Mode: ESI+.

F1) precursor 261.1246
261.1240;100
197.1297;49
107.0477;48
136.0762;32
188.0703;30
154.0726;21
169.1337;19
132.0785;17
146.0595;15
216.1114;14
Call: Ion formula C14H17N2O3+; adduct and structure open. A better scan would help confirm this. Observed at 1.4 min.
Peak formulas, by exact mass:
- m/z 107.0477 C7H7O+
- m/z 136.0762 C8H10NO+
- m/z 146.0595 C9H8NO+
- m/z 154.0726 C7H10N2O2+•
- m/z 188.0703 C11H10NO2+ loss of C3H7NO
- m/z 261.1240 precursor

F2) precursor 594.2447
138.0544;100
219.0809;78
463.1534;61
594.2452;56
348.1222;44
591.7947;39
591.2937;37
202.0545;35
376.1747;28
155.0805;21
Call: C23H40N5O11S+; most likely C23H39N5O11S as [M+H]+. No structure assigned. A better scan would help confirm this. Observed at 1.4 min.
Peak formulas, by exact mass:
- m/z 138.0544 C7H8NO2+
- m/z 155.0805 C7H11N2O2+
- m/z 202.0545 C4H12NO8+
- m/z 463.1534 C22H27N2O7S+
- m/z 594.2452 precursor

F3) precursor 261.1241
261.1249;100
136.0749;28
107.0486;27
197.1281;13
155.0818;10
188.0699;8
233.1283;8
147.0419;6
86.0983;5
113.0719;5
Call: Neutral losses: CO to 233.1283. Candidate ion formulas, none certain: C14H17N2O3+ 0.47. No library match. Observed at 1.4 min.

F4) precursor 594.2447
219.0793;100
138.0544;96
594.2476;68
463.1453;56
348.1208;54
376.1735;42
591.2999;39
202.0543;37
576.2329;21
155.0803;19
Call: Neutral losses: H2O to 576.2329. Candidate ion formulas, none certain: C31H36N3O9+ 0.13. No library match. Observed at 1.5 min.

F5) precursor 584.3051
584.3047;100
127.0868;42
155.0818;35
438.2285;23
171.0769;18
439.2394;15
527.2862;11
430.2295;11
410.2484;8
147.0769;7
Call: C25H42N7O9+; most likely C25H41N7O9 as [M+H]+. No structure assigned. A better scan would help confirm this. Observed at 1.4 min.
Peak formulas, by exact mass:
- m/z 127.0868 C6H11N2O+
- m/z 147.0769 C5H11N2O3+
- m/z 155.0818 C7H11N2O2+
- m/z 171.0769 C7H11N2O3+
- m/z 438.2285 C15H32N7O8+
- m/z 584.3047 precursor

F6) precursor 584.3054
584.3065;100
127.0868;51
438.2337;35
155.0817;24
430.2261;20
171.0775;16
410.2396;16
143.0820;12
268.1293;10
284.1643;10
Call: C25H42N7O9+; most likely C25H41N7O9 as [M+H]+. No structure assigned. Observed at 1.4 min.
Peak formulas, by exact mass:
- m/z 127.0868 C6H11N2O+
- m/z 143.0820 C6H11N2O2+
- m/z 155.0817 C7H11N2O2+
- m/z 171.0775 C10H9N3+•
- m/z 284.1643 C18H22NO2+
- m/z 438.2337 C20H32N5O6+
- m/z 584.3065 precursor

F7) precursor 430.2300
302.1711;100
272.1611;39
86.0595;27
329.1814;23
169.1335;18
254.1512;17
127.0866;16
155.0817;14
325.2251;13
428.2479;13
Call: C18H32N5O7+; most likely C18H31N5O7 as [M+H]+. No structure assigned. A better scan would help confirm this. Observed at 1.5 min.
Peak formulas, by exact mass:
- m/z 86.0595 C4H8NO+
- m/z 127.0866 C6H11N2O+
- m/z 155.0817 C7H11N2O2+
- m/z 169.1335 C9H17N2O+
- m/z 302.1711 C13H24N3O5+
- m/z 329.1814 C14H25N4O5+
Ranked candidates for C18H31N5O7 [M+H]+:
- CC(C)CC(NC(=O)CN)C(=O)N1CC(O)CC1C(=O)NCC(=O)NC(C)C(=O)O (in silico), p=8%
- CCC(C)C(NC(=O)CN)C(=O)N1CC(O)CC1C(=O)NCC(=O)NC(C)C(=O)O (in silico), p=3%
- none of these, p=89%

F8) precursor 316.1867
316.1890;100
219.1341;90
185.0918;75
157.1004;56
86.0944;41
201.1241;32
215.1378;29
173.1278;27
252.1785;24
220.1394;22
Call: Candidate ion formulas, none certain: C14H26N3O5+ 0.22. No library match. Observed at 1.5 min.

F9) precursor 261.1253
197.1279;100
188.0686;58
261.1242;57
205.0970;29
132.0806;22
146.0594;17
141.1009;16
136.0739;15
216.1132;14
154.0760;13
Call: C11H21N2O3S+; most likely C11H20N2O3S as [M+H]+. No structure assigned. Observed at 1.4 min.
Peak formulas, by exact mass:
- m/z 132.0806 C9H10N+
- m/z 141.1009 C7H13N2O+
- m/z 146.0594 C9H8NO+
- m/z 197.1279 C10H17N2O2+ loss of CH4OS
- m/z 261.1242 precursor

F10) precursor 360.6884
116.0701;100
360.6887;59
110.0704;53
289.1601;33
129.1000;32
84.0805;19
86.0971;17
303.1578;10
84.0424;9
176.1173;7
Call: Fragments with one fitting formula: 116.0701 C5H10NO2+, 86.0971 C5H12N+, 84.0805 C5H10N+. No confident formula. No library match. Observed at 1.4 min.

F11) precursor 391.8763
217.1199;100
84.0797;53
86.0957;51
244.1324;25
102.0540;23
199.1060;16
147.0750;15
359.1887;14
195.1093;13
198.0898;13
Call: Fragments with one fitting formula: 147.0750 C5H11N2O3+, 102.0540 C4H8NO2+, 86.0957 C5H12N+, 84.0797 C5H10N+. No confident formula. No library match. Observed at 1.5 min.

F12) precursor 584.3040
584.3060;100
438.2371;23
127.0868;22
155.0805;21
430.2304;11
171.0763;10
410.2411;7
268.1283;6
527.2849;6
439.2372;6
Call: C25H42N7O9+; most likely C25H41N7O9 as [M+H]+. No structure assigned. Observed at 1.4 min.
Peak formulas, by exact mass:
- m/z 127.0868 C6H11N2O+
- m/z 155.0805 C7H11N2O2+
- m/z 171.0763 C7H11N2O3+
- m/z 439.2372 C17H35N4O9+
- m/z 527.2849 C23H39N6O8+ loss of C2H3NO
- m/z 584.3060 precursor

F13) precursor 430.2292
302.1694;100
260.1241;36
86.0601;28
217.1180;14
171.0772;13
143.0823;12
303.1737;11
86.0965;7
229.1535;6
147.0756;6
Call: C18H32N5O7+; most likely C18H31N5O7 as [M+H]+. No structure assigned. A better scan would help confirm this. Observed at 1.4 min.
Peak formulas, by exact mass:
- m/z 86.0601 C4H8NO+
- m/z 86.0965 C5H12N+
- m/z 143.0823 C6H11N2O2+
- m/z 147.0756 C5H11N2O3+
- m/z 171.0772 C7H11N2O3+
- m/z 217.1180 C9H17N2O4+
- m/z 229.1535 C11H21N2O3+
- m/z 260.1241 C10H18N3O5+
- m/z 302.1694 C13H24N3O5+
Ranked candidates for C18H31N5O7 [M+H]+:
- CC(C)CC(NC(=O)CN)C(=O)N1CC(O)CC1C(=O)NCC(=O)NC(C)C(=O)O (in silico), p=8%
- CCC(C)C(NC(=O)CN)C(=O)N1CC(O)CC1C(=O)NCC(=O)NC(C)C(=O)O (in silico), p=3%
- none of these, p=89%

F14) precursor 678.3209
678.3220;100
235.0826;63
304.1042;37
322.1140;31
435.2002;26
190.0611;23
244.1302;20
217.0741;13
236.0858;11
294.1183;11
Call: Best ion formula, uncertain: C29H44N9O10+. Observed at 1.5 min.
Peak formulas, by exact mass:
- m/z 190.0611 C9H8N3O2+
- m/z 217.0741 C15H9N2+
- m/z 235.0826 C10H11N4O3+
- m/z 678.3220 precursor

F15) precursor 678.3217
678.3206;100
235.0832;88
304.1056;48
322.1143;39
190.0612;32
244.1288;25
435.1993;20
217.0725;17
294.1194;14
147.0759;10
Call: Best ion formula, uncertain: C29H44N9O10+. Observed at 1.5 min.
Peak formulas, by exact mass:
- m/z 147.0759 C5H11N2O3+
- m/z 190.0612 C9H8N3O2+
- m/z 678.3206 precursor

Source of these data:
Species named by the depositors: Homo sapiens
Mass spectrometer: maXis
Study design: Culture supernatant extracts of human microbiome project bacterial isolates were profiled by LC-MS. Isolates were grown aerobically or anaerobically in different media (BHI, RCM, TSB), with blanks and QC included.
Extract: SPE, 100% methanol elution
Strain: Streptococcus cristatus F0329
Setting: aerobic
Method: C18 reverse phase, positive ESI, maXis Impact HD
Medium: brain heart infusion broth
Material: culture supernatant
Project: HMP cultures full set
Keywords: bacteria, cultures, gut
